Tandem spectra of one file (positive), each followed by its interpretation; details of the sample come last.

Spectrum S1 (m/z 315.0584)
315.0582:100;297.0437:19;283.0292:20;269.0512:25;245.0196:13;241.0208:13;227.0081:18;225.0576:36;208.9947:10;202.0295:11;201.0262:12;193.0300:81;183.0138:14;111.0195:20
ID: Precursor loses CH2O2 to 269.0512. Tentative formulas, best first: C11H15N4O3S2+ 0.17. Observed at 0.8 min.

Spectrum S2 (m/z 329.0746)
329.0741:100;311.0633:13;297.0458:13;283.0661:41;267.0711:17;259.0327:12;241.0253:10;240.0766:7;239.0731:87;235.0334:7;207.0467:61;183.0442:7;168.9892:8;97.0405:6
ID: Precursor loses H2O to 311.0633. Small ions: 97.0405 C4H5N2O+. Observed at 1.7 min.

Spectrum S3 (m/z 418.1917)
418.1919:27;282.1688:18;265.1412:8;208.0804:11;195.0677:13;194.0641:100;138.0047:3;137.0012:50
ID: Not annotated. Observed at 2.3 min.

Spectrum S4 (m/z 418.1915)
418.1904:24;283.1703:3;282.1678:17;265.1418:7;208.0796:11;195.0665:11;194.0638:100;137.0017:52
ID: Not annotated. Observed at 2.3 min.

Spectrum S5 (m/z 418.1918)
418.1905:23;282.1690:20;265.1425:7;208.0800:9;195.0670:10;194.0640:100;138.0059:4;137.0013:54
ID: No confident match or formula. Observed at 2.3 min.

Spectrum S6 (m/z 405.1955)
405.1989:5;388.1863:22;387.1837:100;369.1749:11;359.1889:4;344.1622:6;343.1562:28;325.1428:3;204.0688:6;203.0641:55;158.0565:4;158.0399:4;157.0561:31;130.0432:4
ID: Precursor loses H2O to 387.1837, 2 H2O to 369.1749. Observed at 2.7 min.

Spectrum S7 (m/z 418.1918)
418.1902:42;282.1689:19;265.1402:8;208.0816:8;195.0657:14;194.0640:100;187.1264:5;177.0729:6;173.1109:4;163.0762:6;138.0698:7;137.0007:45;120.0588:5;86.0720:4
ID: Unassigned. Observed at 2.9 min.

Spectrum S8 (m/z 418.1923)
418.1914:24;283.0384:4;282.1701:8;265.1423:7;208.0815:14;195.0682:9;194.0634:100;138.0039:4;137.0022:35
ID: No annotation. Observed at 3.0 min.

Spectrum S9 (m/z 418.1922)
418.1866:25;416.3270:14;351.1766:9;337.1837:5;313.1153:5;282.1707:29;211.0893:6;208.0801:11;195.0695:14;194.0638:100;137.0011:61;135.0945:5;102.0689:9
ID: No annotation. Observed at 3.6 min.

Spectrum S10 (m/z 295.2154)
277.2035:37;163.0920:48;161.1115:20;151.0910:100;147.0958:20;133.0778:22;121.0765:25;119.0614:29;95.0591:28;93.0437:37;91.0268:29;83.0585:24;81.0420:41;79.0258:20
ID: Precursor loses H2O to 277.2035. Small ions: 121.0765 C7H9N2+. Observed at 4.2 min.

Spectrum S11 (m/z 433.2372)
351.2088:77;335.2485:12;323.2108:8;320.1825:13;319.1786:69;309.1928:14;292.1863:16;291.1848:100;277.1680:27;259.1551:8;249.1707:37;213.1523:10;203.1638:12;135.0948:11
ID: Tentative formulas, best first: C20H37N2O6S+ 0.15. Observed at 4.3 min.

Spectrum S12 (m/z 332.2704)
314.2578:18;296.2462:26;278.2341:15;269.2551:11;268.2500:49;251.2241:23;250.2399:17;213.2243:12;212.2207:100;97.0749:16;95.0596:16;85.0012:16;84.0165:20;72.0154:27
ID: Small ions: 95.0596 C5H7N2+. Observed at 4.5 min.

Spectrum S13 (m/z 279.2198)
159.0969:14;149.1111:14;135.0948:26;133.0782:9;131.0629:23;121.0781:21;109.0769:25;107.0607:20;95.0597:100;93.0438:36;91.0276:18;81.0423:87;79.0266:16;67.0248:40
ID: Small ions: 109.0769 C6H9N2+, 107.0607 C6H7N2+. Observed at 5.0 min.

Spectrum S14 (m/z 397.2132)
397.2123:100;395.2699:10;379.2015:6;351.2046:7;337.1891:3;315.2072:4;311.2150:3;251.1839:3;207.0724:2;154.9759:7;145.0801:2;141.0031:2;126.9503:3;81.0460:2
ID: Tentative composition C23H29N2O4+. Observed at 5.0 min.

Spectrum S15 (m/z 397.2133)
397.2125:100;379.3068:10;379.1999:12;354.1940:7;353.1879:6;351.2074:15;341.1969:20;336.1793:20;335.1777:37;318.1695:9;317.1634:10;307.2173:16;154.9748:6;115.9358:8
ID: Tentative composition C23H29N2O4+. Observed at 5.0 min.
Fragment ions: m/z 307.2173 C21H27N2+; m/z 317.1634 C21H21N2O+; m/z 318.1695 C18H24NO4+; m/z 341.1969 C21H27NO3+•; m/z 351.2074 C22H27N2O2+; m/z 353.1879 C21H25N2O3+; m/z 354.1940 C21H26N2O3+•; m/z 379.1999 C23H27N2O3+; m/z 397.2125 C23H29N2O4+ precursor
Structure candidates for C23H28N2O4 [M+H]+, most likely first: 0.12 C=CCN1CCCc2c3ccc(C#N)c2OC2CC(O)(CCC24OCCO4)C1C3; 0.88 not listed

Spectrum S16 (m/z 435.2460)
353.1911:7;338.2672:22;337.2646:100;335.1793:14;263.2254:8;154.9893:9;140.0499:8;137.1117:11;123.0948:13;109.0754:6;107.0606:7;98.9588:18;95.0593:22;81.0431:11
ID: Small ions: 109.0754 C6H9N2+, 107.0606 C6H7N2+. Observed at 5.0 min.

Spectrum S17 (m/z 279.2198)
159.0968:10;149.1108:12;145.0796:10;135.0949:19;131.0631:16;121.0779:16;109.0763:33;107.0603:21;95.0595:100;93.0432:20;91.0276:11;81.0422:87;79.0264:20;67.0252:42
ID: Small ions: 109.0763 C6H9N2+, 107.0603 C6H7N2+. Observed at 5.1 min.

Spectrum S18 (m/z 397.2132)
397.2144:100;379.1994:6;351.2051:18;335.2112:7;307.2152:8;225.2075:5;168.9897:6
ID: Tentative composition C23H29N2O4+. Observed at 5.1 min.
Fragment ions: m/z 307.2152 C21H27N2+; m/z 335.2112 C22H27N2O+; m/z 351.2051 C22H27N2O2+; m/z 397.2144 C23H29N2O4+ precursor

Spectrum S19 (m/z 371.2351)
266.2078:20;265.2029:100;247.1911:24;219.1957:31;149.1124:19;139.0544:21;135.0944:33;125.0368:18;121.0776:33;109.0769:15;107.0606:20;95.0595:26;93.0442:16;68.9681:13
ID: Small ions: 109.0769 C6H9N2+, 107.0606 C6H7N2+, 95.0595 C5H7N2+, 93.0442 C5H5N2+. Observed at 5.2 min.

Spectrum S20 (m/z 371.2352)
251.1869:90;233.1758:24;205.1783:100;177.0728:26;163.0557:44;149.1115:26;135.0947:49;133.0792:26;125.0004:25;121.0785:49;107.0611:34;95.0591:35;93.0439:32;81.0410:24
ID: Small ions: 93.0439 C5H5N2+. Observed at 5.3 min.

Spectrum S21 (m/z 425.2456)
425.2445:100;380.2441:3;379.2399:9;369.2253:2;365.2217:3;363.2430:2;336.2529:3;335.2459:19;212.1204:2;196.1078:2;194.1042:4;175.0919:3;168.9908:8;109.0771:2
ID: Tentative composition C25H33N2O4+. This scan alone may not settle the call. Observed at 5.5 min.

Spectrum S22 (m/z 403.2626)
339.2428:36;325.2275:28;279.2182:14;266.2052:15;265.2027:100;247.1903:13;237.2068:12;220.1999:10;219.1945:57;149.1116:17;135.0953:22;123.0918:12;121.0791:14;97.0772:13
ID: Small ions: 123.0918 C7H11N2+. Observed at 5.5 min.

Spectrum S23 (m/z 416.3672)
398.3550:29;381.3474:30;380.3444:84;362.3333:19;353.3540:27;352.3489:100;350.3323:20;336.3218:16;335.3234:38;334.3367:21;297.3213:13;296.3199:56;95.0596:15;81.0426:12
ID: Precursor loses H2O to 398.3550, 2 H2O to 380.3444, 3 H2O to 362.3333, CH2O2 + H2O to 352.3489. Small ions: 95.0596 C5H7N2+. Observed at 5.8 min.

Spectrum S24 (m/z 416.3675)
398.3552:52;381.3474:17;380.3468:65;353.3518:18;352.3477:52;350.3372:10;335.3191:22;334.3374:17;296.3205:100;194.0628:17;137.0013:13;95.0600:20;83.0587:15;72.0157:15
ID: Precursor loses H2O to 398.3552, 2 H2O to 380.3468. Small ions: 95.0600 C5H7N2+. Observed at 5.8 min.

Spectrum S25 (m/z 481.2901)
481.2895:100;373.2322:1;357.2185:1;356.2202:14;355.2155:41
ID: Tentative formulas, best first: C23H42N2NaO7+ 0.12. Observed at 5.9 min.

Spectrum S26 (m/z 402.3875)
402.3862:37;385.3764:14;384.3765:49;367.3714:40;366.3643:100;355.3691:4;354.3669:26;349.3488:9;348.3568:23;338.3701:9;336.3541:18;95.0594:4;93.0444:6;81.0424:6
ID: Precursor loses H2O to 384.3765, 2 H2O to 366.3643. Small ions: 93.0444 C5H5N2+. Observed at 6.0 min.

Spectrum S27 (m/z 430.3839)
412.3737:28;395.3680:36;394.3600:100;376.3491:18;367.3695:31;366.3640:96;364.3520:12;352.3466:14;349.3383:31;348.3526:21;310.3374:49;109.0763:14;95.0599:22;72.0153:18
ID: Precursor loses H2O to 412.3737. Small ions: 109.0763 C6H9N2+, 95.0599 C5H7N2+. Observed at 6.0 min.

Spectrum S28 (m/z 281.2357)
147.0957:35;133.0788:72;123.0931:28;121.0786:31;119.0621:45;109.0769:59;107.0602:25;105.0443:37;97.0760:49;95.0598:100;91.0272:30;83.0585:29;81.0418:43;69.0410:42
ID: Small ions: 109.0769 C6H9N2+. Observed at 6.0 min.

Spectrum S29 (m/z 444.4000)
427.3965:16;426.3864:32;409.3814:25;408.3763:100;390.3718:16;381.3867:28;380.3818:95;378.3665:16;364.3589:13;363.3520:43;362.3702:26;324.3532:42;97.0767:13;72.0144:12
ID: Precursor loses 2 H2O to 408.3763, CH2O2 + H2O to 380.3818. Small ions: 97.0767 C5H9N2+. Observed at 6.3 min.

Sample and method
Species: Ramaria velocimutans
MS platform: impact HD
Extract: methanol
Setting: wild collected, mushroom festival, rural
Material: mushroom fruiting body tissue
Study: Mount Pisgah Mushrooms 2019 Samples
